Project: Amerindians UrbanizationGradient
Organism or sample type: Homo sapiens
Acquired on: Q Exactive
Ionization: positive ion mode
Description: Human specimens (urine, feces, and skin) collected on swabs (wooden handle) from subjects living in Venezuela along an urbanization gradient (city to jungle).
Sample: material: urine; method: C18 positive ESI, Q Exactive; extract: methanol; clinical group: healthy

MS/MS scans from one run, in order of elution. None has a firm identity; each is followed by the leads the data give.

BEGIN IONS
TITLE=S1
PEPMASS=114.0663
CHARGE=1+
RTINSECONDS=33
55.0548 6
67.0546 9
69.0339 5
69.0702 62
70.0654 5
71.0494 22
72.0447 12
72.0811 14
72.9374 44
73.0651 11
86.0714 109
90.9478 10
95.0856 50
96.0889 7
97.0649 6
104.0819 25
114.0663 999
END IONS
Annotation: The ion is C4H8N3O+. A better scan would help confirm this.

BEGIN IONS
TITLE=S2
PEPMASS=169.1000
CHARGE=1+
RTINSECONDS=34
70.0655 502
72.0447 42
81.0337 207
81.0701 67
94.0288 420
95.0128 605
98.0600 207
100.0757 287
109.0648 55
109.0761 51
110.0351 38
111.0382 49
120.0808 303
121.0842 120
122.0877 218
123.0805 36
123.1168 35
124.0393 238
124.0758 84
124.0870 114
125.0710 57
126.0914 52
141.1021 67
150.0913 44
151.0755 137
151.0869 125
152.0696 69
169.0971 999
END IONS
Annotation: Ion C8H13N2O2+, likely [M+H]+ of C8H12N2O2; structure open. (p = 0.84).
Fragment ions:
70.0655 C4H8N+ (C4H5NO2 lost)
72.0447 C3H6NO+ (C5H7NO lost)
81.0337 C5H5O+ (C3H8N2O lost)
81.0701 C6H9+ (C2H4N2O2 lost)
94.0288 C5H4NO+ (C3H9NO lost)
95.0128 C5H3O2+ (C3H10N2 lost)
98.0600 C5H8NO+ (C3H5NO lost)
100.0757 C5H10NO+ (C3H3NO lost)
109.0648 C7H9O+ (CH4N2O lost)
109.0761 C6H9N2+ (C2H4O2 lost)
124.0393 C6H6NO2+ (C2H7N lost)
124.0758 C7H10NO+ (CH3NO lost)
125.0710 C6H9N2O+ (C2H4O lost)
126.0914 C7H12NO+ (HNCO lost)
141.1021 C7H13N2O+ (CO lost)
151.0869 C8H11N2O+ (H2O lost)
169.0971 C8H13N2O2+ precursor

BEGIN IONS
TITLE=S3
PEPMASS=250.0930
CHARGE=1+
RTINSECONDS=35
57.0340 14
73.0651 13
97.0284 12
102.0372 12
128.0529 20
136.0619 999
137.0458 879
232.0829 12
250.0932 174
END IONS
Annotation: Ion C10H12N5O3+, likely [M+H]+ of C10H11N5O3; structure open. (p = 0.87).
Structure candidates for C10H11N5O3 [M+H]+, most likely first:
0.11 Nc1ncnc2c1ncn2C1OC(CO)C2OC21
0.07 Nc1ncnc2c1ncn2C1C=C(O)C(CO)O1 (in silico)
0.06 Nc1ncnc2c1ncn2C1OC(CO)=CC1O
0.03 2-(6-aminopurin-9-yl)-5-methylideneoxolane-3,4-diol, C=C1OC(n2cnc3c(N)ncnc32)C(O)C1O
0.73 not listed
Fragment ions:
136.0619 C5H6N5+
137.0458 C5H5N4O+
250.0932 C10H12N5O3+ precursor

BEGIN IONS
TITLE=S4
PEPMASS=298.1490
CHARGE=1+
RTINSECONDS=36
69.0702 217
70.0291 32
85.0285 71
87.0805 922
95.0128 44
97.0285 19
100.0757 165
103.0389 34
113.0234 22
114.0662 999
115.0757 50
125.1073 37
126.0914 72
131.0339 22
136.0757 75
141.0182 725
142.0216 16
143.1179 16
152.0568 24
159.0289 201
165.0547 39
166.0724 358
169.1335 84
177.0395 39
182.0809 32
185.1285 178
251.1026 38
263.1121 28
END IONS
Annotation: By mass alone: 114.0662 C4H8N3O+, 87.0805 C5H11O+, 85.0285 C4H5O2+, 69.0702 C5H9+. No confident formula. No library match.

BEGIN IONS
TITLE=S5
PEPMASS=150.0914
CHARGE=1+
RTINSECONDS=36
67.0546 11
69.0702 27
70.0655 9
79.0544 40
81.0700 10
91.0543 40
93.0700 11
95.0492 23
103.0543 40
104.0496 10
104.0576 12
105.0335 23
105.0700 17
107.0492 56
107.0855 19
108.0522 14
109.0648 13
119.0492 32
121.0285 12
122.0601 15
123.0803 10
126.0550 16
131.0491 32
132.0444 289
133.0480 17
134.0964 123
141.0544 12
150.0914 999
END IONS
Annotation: The ion is C9H12NO+.

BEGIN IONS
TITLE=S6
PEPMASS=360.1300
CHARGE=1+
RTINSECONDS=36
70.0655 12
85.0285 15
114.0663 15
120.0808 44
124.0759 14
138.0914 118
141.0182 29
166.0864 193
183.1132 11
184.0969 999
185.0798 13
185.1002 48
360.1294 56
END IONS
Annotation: Ion C15H22NO9+, likely [M+H]+ of C15H21NO9; structure open. Likely class: Organooxygen compounds. (p = 0.83).
Fragment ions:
120.0808 C8H10N+
138.0914 C8H12NO+
166.0864 C9H12NO2+
184.0969 C9H14NO3+
360.1294 C15H22NO9+ precursor

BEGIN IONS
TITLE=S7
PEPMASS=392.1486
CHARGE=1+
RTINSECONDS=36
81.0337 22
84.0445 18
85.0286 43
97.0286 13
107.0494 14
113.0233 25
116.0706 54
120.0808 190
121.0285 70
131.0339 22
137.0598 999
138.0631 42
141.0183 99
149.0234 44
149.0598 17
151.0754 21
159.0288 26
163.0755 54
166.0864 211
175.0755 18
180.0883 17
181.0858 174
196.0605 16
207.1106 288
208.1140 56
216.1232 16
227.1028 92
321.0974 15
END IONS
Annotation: By mass alone: 120.0808 C8H10N+, 116.0706 C5H10NO2+. Tentative formulas, best first: C15H26N3O7S+ (100% of fragment height). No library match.

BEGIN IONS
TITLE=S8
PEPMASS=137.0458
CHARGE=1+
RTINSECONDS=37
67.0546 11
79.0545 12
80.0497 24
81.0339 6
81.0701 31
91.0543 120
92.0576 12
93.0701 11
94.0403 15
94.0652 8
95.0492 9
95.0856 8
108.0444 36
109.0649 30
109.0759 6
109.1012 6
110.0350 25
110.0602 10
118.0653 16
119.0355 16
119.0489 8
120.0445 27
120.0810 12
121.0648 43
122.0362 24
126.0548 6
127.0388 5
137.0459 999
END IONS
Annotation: Ion C5H5N4O+, likely [M+H]+ of C5H4N4O; structure open.

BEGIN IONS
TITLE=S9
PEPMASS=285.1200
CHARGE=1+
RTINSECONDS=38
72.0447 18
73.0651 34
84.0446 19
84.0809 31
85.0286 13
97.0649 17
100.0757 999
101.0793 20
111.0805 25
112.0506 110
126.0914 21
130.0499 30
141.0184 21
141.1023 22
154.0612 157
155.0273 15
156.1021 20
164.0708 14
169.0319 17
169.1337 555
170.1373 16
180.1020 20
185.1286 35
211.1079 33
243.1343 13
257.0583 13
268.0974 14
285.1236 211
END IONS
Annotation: Tentative formulas, best first: C11H17N4O5+ (94% of fragment height). The first would be C11H16N4O5 as [M+H]+. Assuming C11H17N4O5+: fragments: 169.1337 C9H17N2O+, 154.0612 C6H8N3O2+, 112.0506 C4H6N3O+, 100.0757 C5H10NO+. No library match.

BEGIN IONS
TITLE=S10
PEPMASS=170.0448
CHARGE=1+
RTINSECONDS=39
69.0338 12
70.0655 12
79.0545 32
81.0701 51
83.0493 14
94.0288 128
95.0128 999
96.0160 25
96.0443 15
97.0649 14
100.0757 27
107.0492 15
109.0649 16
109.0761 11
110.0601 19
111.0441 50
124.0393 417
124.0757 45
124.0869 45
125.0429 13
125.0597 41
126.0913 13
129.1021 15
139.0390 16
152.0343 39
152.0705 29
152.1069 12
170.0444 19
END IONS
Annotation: [M+H]+ of C7H7NO4, probably N-(2-furoyl)glycine, O=C(O)CNC(=O)c1ccco1. Likely class: Carboxylic acids and derivatives. (p = 0.80).
Structure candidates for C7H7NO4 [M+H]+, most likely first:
0.80 N-(2-furoyl)glycine, O=C(O)CNC(=O)c1ccco1
0.20 not listed
Fragment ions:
94.0288 C5H4NO+ (C2H4O3 lost)
95.0128 C5H3O2+ from *C(=O)c1ccco1
111.0441 C6H7O2+ (CHNO2 lost)
124.0393 C6H6NO2+ (CH2O2 lost)
170.0444 C7H8NO4+ precursor

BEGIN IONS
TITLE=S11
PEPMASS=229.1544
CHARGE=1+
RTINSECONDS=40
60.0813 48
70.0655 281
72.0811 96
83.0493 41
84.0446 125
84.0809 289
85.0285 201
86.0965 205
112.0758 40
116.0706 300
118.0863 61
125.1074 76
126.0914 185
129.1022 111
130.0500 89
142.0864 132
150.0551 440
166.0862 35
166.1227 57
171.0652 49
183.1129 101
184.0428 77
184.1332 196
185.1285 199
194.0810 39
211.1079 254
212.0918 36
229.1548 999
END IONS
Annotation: Ion C11H21N2O3+, likely [M+H]+ of C11H20N2O3; structure open. Likely class: Carboxylic acids and derivatives. A better scan would help confirm this. (p = 0.87).
Fragment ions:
60.0813 C3H10N+
70.0655 C4H8N+
72.0811 C4H10N+
83.0493 C5H7O+
84.0446 C4H6NO+
84.0809 C5H10N+
85.0285 C4H5O2+
86.0965 C5H12N+
112.0758 C6H10NO+
116.0706 C5H10NO2+
118.0863 C5H12NO2+
125.1074 C7H13N2+
126.0914 C7H12NO+
129.1022 C6H13N2O+
130.0500 C5H8NO3+ (C6H13N lost)
142.0864 C7H12NO2+ (C4H9NO lost)
166.0862 C9H12NO2+ (C2H9NO lost)
166.1227 C10H16NO+ (CH5NO2 lost)
183.1129 C9H15N2O2+ (C2H6O lost)
184.1332 C10H18NO2+ (CH3NO lost)
185.1285 C9H17N2O2+ (C2H4O lost)
229.1548 C11H21N2O3+ precursor

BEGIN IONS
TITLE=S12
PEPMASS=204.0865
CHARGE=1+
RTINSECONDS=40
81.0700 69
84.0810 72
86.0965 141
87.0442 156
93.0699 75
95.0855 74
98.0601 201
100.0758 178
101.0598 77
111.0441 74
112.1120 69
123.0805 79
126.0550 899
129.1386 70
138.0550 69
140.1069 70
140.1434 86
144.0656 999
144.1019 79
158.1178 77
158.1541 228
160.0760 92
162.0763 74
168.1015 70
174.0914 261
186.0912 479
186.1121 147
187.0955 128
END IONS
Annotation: Ion C8H14NO5+, likely [M+H]+ of C8H13NO5; structure open. (p = 0.88).
Fragment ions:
81.0700 C6H9+
84.0810 C5H10N+
86.0965 C5H12N+
87.0442 C4H7O2+
93.0699 C7H9+
95.0855 C7H11+
98.0601 C5H8NO+
100.0758 C5H10NO+
101.0598 C5H9O2+
111.0441 C6H7O2+ (C2H7NO3 lost)
126.0550 C6H8NO2+ (C2H6O3 lost)
138.0550 C7H8NO2+ (CH6O3 lost)
144.0656 C6H10NO3+ (C2H4O2 lost)
162.0763 C6H12NO4+ (C2H2O lost)

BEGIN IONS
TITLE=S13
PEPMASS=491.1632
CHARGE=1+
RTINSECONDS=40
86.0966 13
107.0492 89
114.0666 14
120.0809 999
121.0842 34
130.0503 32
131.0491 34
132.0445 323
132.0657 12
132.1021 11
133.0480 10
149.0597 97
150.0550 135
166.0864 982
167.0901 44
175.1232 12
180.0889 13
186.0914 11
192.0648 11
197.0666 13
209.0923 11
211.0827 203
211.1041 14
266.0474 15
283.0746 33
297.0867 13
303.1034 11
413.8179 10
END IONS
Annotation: By mass alone: 120.0809 C8H10N+. No confident formula. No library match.

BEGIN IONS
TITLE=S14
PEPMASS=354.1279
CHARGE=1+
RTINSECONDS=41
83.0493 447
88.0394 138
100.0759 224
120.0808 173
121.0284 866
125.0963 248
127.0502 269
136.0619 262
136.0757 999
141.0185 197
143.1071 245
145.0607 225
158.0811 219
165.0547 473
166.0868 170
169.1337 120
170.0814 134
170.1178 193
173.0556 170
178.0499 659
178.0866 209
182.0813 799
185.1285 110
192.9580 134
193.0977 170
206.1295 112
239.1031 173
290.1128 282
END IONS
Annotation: Mass differences fit CH2O2 + H2O to 290.1128. By mass alone: 173.0556 C6H9N2O4+, 170.1178 C9H16NO2+, 170.0814 C8H12NO3+, 145.0607 C5H9N2O3+, 143.1071 C8H15O2+, 127.0502 C5H7N2O2+, 125.0963 C8H13O+, 120.0808 C8H10N+, 100.0759 C5H10NO+, 88.0394 C3H6NO2+, 83.0493 C5H7O+. No confident formula. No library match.

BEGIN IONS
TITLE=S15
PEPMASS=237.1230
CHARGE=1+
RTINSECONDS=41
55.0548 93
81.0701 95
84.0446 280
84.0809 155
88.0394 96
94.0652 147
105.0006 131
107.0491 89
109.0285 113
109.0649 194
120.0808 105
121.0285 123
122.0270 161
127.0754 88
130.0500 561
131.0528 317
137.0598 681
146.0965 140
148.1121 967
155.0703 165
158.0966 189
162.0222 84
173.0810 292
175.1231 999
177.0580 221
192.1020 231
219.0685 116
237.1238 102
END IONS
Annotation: Ion C12H17N2O3+, likely [M+H]+ of C12H16N2O3; structure open. (p = 0.72).
Fragment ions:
55.0548 C4H7+
81.0701 C6H9+
84.0446 C4H6NO+
84.0809 C5H10N+
88.0394 C3H6NO2+
94.0652 C6H8N+
107.0491 C7H7O+
109.0285 C6H5O2+
109.0649 C7H9O+
120.0808 C8H10N+
121.0285 C7H5O2+
127.0754 C7H11O2+
130.0500 C5H8NO3+
137.0598 C8H9O2+
146.0965 C10H12N+ (C2H5NO3 lost)
148.1121 C10H14N+ (C2H3NO3 lost)
155.0703 C8H11O3+ (C4H6N2 lost)
158.0966 C11H12N+ (CH5NO3 lost)
175.1231 C11H15N2+ (CH2O3 lost)
192.1020 C11H14NO2+ (CH3NO lost)
237.1238 C12H17N2O3+ precursor

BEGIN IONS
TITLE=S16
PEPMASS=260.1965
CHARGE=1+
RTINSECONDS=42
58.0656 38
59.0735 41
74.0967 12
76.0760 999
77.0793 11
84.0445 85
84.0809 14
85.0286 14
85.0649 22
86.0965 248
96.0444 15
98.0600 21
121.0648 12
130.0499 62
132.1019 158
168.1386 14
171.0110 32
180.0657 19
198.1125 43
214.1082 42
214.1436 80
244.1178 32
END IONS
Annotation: Tentative composition C12H26N3O3+. (p = 0.51).
Fragment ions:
76.0760 C3H10NO+
84.0445 C4H6NO+
86.0965 C5H12N+
130.0499 C5H8NO3+
132.1019 C6H14NO2+
214.1436 C11H20NO3+ (CH6N2 lost)

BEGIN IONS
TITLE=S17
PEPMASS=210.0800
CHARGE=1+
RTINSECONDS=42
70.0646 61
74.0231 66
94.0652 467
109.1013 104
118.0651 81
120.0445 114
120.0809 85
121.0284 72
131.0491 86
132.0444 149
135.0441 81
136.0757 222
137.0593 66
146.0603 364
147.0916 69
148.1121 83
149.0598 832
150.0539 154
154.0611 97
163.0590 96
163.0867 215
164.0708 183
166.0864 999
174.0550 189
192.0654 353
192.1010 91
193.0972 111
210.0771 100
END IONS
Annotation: By mass alone: 147.0916 C9H11N2+, 120.0809 C8H10N+, 118.0651 C8H8N+, 94.0652 C6H8N+, 74.0231 C2H4NO2+, 70.0646 C4H8N+. No confident formula. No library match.

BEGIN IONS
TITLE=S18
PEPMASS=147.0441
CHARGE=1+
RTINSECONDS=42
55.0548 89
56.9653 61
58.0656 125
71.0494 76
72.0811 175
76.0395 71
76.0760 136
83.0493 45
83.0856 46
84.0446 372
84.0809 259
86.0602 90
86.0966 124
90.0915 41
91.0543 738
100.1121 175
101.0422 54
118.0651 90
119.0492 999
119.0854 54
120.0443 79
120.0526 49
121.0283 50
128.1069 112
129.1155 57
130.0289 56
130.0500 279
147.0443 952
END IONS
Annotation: Mass differences fit CO to 119.0492. By mass alone: 91.0543 C7H7+, 86.0602 C4H8NO+, 84.0809 C5H10N+, 84.0446 C4H6NO+, 72.0811 C4H10N+, 71.0494 C4H7O+, 58.0656 C3H8N+, 55.0548 C4H7+. No confident formula. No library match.

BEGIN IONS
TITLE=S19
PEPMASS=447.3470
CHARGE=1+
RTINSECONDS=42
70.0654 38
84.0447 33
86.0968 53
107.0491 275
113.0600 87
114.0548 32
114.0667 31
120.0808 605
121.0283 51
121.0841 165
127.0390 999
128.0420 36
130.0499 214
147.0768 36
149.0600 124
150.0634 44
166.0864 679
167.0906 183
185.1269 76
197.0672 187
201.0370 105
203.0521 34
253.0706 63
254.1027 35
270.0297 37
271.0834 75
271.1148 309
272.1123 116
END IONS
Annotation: By mass alone: 130.0499 C5H8NO3+, 120.0808 C8H10N+, 113.0600 C6H9O2+, 86.0968 C5H12N+. No confident formula. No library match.
